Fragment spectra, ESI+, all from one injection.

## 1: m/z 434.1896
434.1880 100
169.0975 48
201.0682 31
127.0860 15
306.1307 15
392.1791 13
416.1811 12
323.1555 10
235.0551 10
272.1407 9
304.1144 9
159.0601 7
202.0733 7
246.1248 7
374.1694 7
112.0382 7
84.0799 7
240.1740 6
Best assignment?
Likely formula C17H31N5O4S2 ([M+H]+, ion C17H32N5O4S2+). Estimated probability 0.83. Elutes at 25 s.
Peaks:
  84.0799 = C5H10N+
  112.0382 = C5H6NO2+
  127.0860 = C6H11N2O+
  169.0975 = C8H13N2O2+
  201.0682 = C8H13N2O2S+
  272.1407 = C12H22N3O2S+
  304.1144 = C12H22N3O2S2+
  323.1555 = C12H27N4O2S2+
  434.1880 = C17H32N5O4S2+ precursor

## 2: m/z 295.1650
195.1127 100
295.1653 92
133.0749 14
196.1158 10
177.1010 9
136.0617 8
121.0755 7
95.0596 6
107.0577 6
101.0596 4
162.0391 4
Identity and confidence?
Best ion formula, uncertain: C15H23N2O4+. Estimated probability 0.61. Elutes at 143 s.
Peaks:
  95.0596 = C5H7N2+
  101.0596 = C5H9O2+
  121.0755 = C7H9N2+
  133.0749 = C8H9N2+
  177.1010 = C10H13N2O+
  195.1127 = C10H15N2O2+
  295.1653 = C15H23N2O4+ precursor

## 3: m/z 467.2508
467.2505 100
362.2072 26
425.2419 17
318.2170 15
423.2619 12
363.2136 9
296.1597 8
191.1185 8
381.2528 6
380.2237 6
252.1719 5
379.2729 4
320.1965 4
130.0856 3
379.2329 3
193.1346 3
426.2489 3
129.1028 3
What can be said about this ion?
Best ion formula, uncertain: C22H35N4O7+. Estimated probability 0.58. Elutes at 153 s.
Candidates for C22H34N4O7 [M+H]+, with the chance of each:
  23% CC(=O)NC(CCCCN=c1ccn(CCCCC(NC(C)=O)C(=O)O)c(C)c1O)C(=O)O
  77% something else
Peaks:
  129.1028 = C6H13N2O+
  130.0856 = C6H12NO2+
  252.1719 = C15H24O3+•
  296.1597 = C14H22N3O4+
  318.2170 = C18H28N3O2+
  320.1965 = C17H26N3O3+
  362.2072 = C19H28N3O4+
  379.2329 = C19H31N4O4+ (C3H4O3 lost)
  467.2505 = C22H35N4O7+ precursor

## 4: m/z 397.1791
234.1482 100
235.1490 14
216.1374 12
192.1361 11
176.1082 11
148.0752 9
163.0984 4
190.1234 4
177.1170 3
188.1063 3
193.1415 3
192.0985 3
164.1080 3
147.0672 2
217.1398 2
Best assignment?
Best ion formula, uncertain: C19H29N2O5S+. Likely class: Carboxylic acids and derivatives. Estimated probability 0.81. Elutes at 219 s.
Peaks:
  148.0752 = C9H10NO+
  216.1374 = C14H18NO+
  234.1482 = C14H20NO2+

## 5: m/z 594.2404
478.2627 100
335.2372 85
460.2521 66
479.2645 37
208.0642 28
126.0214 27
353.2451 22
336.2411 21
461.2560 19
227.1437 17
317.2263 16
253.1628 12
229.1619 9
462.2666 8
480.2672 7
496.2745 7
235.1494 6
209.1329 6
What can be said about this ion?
Likely formula C26H43NO10S2 ([M+H]+, ion C26H44NO10S2+). Likely class: Steroids and steroid derivatives. Estimated probability 0.86. Elutes at 228 s.
Candidates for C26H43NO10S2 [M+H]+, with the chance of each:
  4% CC(CCC(=O)NCCS(=O)(=O)O)C1CCC2C3C(=O)CC4CC(OS(=O)(=O)O)CCC4(C)C3CC(O)C12C (in silico)
  3% CC(CCC(=O)NCCS(=O)(=O)O)C1CCC2C3C(OS(=O)(=O)O)CC4CC(=O)CCC4(C)C3CC(O)C12C (in silico)
  3% CC(CCC(=O)NCCS(=O)(=O)O)C1CCC2C3C(O)CC4CC(=O)CCC4(C)C3CC(OS(=O)(=O)O)C12C (in silico)
  90% something else
Peaks:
  126.0214 = C2H8NO3S+
  229.1619 = C13H25OS+
  253.1628 = C11H25O6+
  317.2263 = C24H29+
  335.2372 = C24H31O+
  353.2451 = C24H33O2+
  462.2666 = C22H40NO9+

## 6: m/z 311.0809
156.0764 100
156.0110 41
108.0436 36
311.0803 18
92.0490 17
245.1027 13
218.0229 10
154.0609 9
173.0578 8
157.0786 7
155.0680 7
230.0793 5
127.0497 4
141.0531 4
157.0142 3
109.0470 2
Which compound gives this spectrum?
Likely Sulfadimethoxine, COc1cc(NS(=O)(=O)c2ccc(N)cc2)nc(OC)n1 (C12H14N4O4S, [M+H]+). Likely class: Benzene and substituted derivatives. Estimated probability 0.79. Elutes at 234 s.
Candidates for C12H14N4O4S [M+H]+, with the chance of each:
  79% Sulfadimethoxine, COc1cc(NS(=O)(=O)c2ccc(N)cc2)nc(OC)n1
  9% sulphamoprine, COc1cc(OC)nc(NS(=O)(=O)c2ccc(N)cc2)n1
  5% Sulfadoxine, COc1ncnc(NS(=O)(=O)c2ccc(N)cc2)c1OC
  7% something else
Peaks:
  92.0490 = C6H6N+ from *c1ccc(N)cc1
  108.0436 = C6H6NO+
  154.0609 = C6H8N3O2+ from *Nc1cc(OC)nc(OC)n1
  156.0110 = C6H6NO2S+ from *S(=O)(=O)c1ccc(N)cc1
  156.0764 = C6H10N3O2+ from *Nc1cc(OC)nc(OC)n1
  218.0229 = C6H8N3O4S+ from *S(=O)(=O)Nc1cc(OC)nc(OC)n1
  245.1027 = C12H13N4O2+ (H2O2S lost)
  311.0803 = C12H15N4O4S+ precursor

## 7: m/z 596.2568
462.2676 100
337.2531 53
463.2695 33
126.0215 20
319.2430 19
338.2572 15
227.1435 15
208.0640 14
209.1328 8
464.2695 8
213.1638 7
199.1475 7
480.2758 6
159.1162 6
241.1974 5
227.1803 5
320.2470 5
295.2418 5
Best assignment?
[M+H]+ of C26H45NO10S2; a weak lead is 3-Sulfocholyltaurine, CC(CCC(=O)NCCS(=O)(=O)O)C1CCC2C3C(O)CC4CC(OS(=O)(=O)O)CCC4(C)C3CC(O)C12C or something close to it. Likely class: Steroids and steroid derivatives. Estimated probability 0.53. Elutes at 235 s.
Candidates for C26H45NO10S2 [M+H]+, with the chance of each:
  40% 3-Sulfocholyltaurine, CC(CCC(=O)NCCS(=O)(=O)O)C1CCC2C3C(O)CC4CC(OS(=O)(=O)O)CCC4(C)C3CC(O)C12C
  13% CC(CCC(=O)NCCS(=O)(=O)O)C1CCC2C3C(OS(=O)(=O)O)CC4CC(O)CCC4(C)C3CC(O)C12C
  6% CC(CCC(=O)NCCS(=O)(=O)O)C1CCC2C3C(OS(=O)(=O)O)C(O)C4CC(O)CCC4(C)C3CCC12C
  41% something else
Peaks:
  126.0215 = C2H8NO3S+
  159.1162 = C12H15+
  199.1475 = C15H19+
  208.0640 = C7H14NO4S+
  209.1328 = C16H17+
  213.1638 = C16H21+
  241.1974 = C15H29S+
  295.2418 = C22H31+
  319.2430 = C21H35S+
  337.2531 = C24H33O+

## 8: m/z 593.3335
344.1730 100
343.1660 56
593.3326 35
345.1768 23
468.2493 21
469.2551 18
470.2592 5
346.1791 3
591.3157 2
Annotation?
Likely formula C33H44N4O6 ([M+H]+, ion C33H45N4O6+). Likely class: Tetrapyrroles and derivatives. Estimated probability 0.74. Elutes at 247 s.
Candidates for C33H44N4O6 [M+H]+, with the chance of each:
  16% CCC1=C(C)C(Cc2[nH]c(C=C3N=C(CC4NC(=O)C(C)C4CC)C(C)=C3CCC(=O)O)c(CCC(=O)O)c2C)NC1=O (in silico)
  84% something else
Peaks:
  343.1660 = C22H21N3O+•
  344.1730 = C22H22N3O+
  593.3326 = C33H45N4O6+ precursor

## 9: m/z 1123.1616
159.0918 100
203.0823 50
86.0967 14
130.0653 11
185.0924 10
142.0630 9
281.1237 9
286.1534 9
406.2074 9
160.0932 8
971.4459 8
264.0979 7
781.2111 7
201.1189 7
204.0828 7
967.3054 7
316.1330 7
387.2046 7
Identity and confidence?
Fragments with one fitting formula: 159.0918 C10H11N2+, 130.0653 C9H8N+, 86.0967 C5H12N+. Possible markers: 159.0918 (tryptophan immonium). Elutes at 255 s.

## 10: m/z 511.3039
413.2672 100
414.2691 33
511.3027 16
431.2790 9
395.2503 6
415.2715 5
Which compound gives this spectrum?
Best ion formula, uncertain: C29H44NaO6+. Another ion of the same compound would help confirm this. Estimated probability 0.81. Elutes at 274 s.
Peaks:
  413.2672 = C26H37O4+ (C3H7NaO2 lost)
  431.2790 = C26H39O5+ (C3H5NaO lost)
  511.3027 = C29H44NaO6+ precursor

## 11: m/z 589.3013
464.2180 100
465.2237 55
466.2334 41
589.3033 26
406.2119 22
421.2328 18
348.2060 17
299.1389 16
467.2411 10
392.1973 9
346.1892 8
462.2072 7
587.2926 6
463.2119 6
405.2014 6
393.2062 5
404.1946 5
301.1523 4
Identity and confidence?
Likely formula C33H40N4O6 ([M+H]+, ion C33H41N4O6+). Estimated probability 0.86. Elutes at 278 s.
Candidates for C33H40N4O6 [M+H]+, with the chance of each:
  13% CC=C1C(=CC2=NC(=Cc3[nH]c(CC4NC(=O)C(CC)=C4C)c(C)c3CCC(=O)O)C(CCC(=O)O)=C2C)NC(=O)C1C (in silico)
  87% something else
Peaks:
  299.1389 = C17H19N2O3+
  301.1523 = C17H21N2O3+
  346.1892 = C22H24N3O+
  348.2060 = C22H26N3O+
  404.1946 = C24H26N3O3+
  405.2014 = C21H29N2O6+
  406.2119 = C24H28N3O3+
  421.2328 = C22H33N2O6+
  463.2119 = C28H31O6+
  466.2334 = C26H32N3O5+
  589.3033 = C33H41N4O6+ precursor

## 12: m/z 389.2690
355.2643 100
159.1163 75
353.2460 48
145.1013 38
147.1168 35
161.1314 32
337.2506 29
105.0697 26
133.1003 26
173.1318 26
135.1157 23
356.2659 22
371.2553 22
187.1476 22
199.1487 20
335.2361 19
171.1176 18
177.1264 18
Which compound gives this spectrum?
Composition C24H37O4+; not identified further. Likely class: Steroids and steroid derivatives. Estimated probability 1.00. Elutes at 297 s.
Candidates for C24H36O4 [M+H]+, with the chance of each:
  7% 3,7-Diketocholanic acid, CC(CCC(=O)O)C1CCC2C3C(=O)CC4CC(=O)CCC4(C)C3CCC12C
  4% 3,6-Diketocholanic acid, CC(CCC(=O)O)C1CCC2C3CC(=O)C4CC(=O)CCC4(C)C3CCC12C
  89% something else
Peaks:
  105.0697 = C8H9+
  133.1003 = C10H13+
  135.1157 = C10H15+
  145.1013 = C11H13+
  147.1168 = C11H15+
  159.1163 = C12H15+
  161.1314 = C12H17+
  173.1318 = C13H17+
  177.1264 = C12H17O+
  187.1476 = C14H19+
  335.2361 = C24H31O+ (3 H2O lost)
  353.2460 = C24H33O2+ (2 H2O lost)
  371.2553 = C24H35O3+ (H2O lost)

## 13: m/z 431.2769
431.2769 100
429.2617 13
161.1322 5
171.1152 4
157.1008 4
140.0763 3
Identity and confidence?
Best ion formula, uncertain: C24H40NaO5+. Elutes at 298 s.

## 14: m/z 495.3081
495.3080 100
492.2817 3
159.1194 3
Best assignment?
Composition C29H44NaO5+; not identified further. Another ion of the same compound would help confirm this. Elutes at 309 s.

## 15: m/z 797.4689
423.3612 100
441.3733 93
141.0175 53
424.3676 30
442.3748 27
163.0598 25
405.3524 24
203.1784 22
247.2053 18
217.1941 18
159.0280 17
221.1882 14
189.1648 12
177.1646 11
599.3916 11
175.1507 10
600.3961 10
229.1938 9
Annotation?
[M+H]+ of C42H68O14; a weak lead is Soyasaponin III, CC1(C)CC(O)C2(C)CCC3(C)C(=CCC4C5(C)CCC(OC6OC(C(=O)O)C(O)C(O)C6OC6OC(CO)C(O)C(O)C6O)C(C)(CO)C5CCC43C)C2C1 or something close to it. Estimated probability 0.68. Elutes at 323 s.
Candidates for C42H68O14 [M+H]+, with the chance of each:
  68% Soyasaponin III, CC1(C)CC(O)C2(C)CCC3(C)C(=CCC4C5(C)CCC(OC6OC(C(=O)O)C(O)C(O)C6OC6OC(CO)C(O)C(O)C6O)C(C)(CO)C5CCC43C)C2C1
  7% CC1(C)CC2C3=CCC4C5(C)CCC(OC6OC(C(=O)O)C(O)C(O)C6OC6OC(CO)C(O)C(O)C6O)C(C)(CO)C5CCC4(C)C3(C)CCC2(C)CC1O
  25% something else
Peaks:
  141.0175 = C6H5O4+
  159.0280 = C6H7O5+
  163.0598 = C6H11O5+
  203.1784 = C15H23+
  217.1941 = C16H25+
  221.1882 = C15H25O+
  229.1938 = C17H25+
  247.2053 = C17H27O+
  423.3612 = C30H47O+
  424.3676 = C30H48O+•
  441.3733 = C30H49O2+
  599.3916 = C36H55O7+

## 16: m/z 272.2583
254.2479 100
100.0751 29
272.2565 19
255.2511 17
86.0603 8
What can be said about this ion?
Likely formula C16H33NO2 ([M+H]+, ion C16H34NO2+). Estimated probability 0.81. Elutes at 324 s.
Candidates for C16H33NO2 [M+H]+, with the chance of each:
  11% CCCCCCCCCCCCN1CCOC(O)C1 (in silico)
  89% something else
Peaks:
  86.0603 = C4H8NO+
  100.0751 = C5H10NO+
  254.2479 = C16H32NO+ (H2O lost)
  272.2565 = C16H34NO2+ precursor

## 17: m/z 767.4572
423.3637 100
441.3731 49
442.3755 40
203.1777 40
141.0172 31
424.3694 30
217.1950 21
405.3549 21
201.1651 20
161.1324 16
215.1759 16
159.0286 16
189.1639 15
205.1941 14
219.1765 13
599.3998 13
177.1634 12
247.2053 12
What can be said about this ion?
Composition C41H67O13+; not identified further. Elutes at 327 s.

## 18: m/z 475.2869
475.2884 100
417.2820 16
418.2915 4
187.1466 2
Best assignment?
Likely formula C22H44O9 ([M+Na]+, ion C22H44NaO9+). This scan alone may not settle the call. Estimated probability 0.76. Elutes at 353 s.
Candidates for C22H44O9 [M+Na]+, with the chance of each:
  33% CCCCCCCCOCCOCCOCCOCCOCCOCCOCC(=O)O
  67% something else
Peaks:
  187.1466 = C14H19+
  475.2884 = C22H44NaO9+ precursor

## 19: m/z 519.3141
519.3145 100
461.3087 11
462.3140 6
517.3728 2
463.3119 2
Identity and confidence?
Tentatively CCCCCCCCOCCOCCOCCOCCOCCOCCOCCOCC(=O)O (C24H48O10, [M+Na]+). Likely class: Carboxylic acids and derivatives. Estimated probability 0.59. Elutes at 354 s.
Candidates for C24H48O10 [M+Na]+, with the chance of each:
  59% CCCCCCCCOCCOCCOCCOCCOCCOCCOCCOCC(=O)O
  41% something else

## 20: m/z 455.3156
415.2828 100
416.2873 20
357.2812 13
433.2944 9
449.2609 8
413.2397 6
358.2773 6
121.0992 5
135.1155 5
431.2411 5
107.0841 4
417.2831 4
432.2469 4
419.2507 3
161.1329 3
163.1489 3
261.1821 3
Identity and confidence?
Best ion formula, uncertain: C29H43O4+. Another ion of the same compound would help confirm this. Estimated probability 0.77. Elutes at 361 s.
Peaks:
  135.1155 = C10H15+
  415.2828 = C26H39O4+ (C3H4 lost)

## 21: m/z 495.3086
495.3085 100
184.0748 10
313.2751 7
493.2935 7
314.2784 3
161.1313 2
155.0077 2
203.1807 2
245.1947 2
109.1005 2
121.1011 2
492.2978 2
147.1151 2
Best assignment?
Fragments with one fitting formula: 161.1313 C12H17+, 121.1011 C9H13+, 109.1005 C8H13+. Elutes at 383 s.

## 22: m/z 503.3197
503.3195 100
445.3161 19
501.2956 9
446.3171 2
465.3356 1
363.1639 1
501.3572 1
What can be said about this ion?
Best ion formula, uncertain: C24H48NaO9+. This scan alone may not settle the call. Estimated probability 0.72. Elutes at 398 s.
Candidates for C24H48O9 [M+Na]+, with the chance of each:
  29% CCCCCCCCCCOCCOCCOCCOCCOCCOCCOCC(=O)O
  71% something else
Peaks:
  445.3161 = C24H45O7+ (H3NaO2 lost)
  503.3195 = C24H48NaO9+ precursor

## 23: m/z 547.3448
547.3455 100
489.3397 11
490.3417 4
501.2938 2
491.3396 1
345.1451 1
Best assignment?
Likely formula C26H52O10 ([M+Na]+, ion C26H52NaO10+). This scan alone may not settle the call. Estimated probability 0.84. Elutes at 398 s.
Candidates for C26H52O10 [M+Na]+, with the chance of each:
  37% CCCCCCCCCCOCCOCCOCCOCCOCCOCCOCCOCC(=O)O
  63% something else

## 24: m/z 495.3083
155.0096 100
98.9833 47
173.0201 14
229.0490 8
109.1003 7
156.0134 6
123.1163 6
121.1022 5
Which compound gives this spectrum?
Likely formula C24H47O8P ([M+H]+, ion C24H48O8P+). Likely class: Glycerophospholipids. Estimated probability 0.97. Elutes at 424 s.
Peaks:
  98.9833 = H4O4P+
  109.1003 = C8H13+
  123.1163 = C9H15+
  155.0096 = C3H8O5P+
  173.0201 = C3H10O6P+

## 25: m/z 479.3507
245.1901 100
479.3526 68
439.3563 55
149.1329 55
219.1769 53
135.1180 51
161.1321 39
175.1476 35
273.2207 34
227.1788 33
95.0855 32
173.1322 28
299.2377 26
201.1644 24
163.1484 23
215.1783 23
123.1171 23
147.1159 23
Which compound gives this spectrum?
Fragments with one fitting formula: 173.1322 C13H17+, 163.1484 C12H19+, 161.1321 C12H17+, 147.1159 C11H15+, 123.1171 C9H15+, 95.0855 C7H11+. Elutes at 448 s.

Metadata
Organism or sample type: Mus musculus
Mass spectrometer: maXis
Preparation in this study: Extraction with 50% MeOH containing sulfamethazine, resuspended in 50% MeOH; C18 reversed-phase UHPLC, Bruker maXis Impact, positive mode LC-MS/MS.
Study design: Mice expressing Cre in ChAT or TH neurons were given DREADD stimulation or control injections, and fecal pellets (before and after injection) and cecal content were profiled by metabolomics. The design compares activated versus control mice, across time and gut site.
Method: C18 UHPLC maXis positive
Extract: 50% methanol
Treatment: control (no stimulation)
Material: cecal content
Time: post-injection day 10
Latitude and longitude as deposited: 34.15 N, 118.14 W
Genotype: TH-Cre
Dataset: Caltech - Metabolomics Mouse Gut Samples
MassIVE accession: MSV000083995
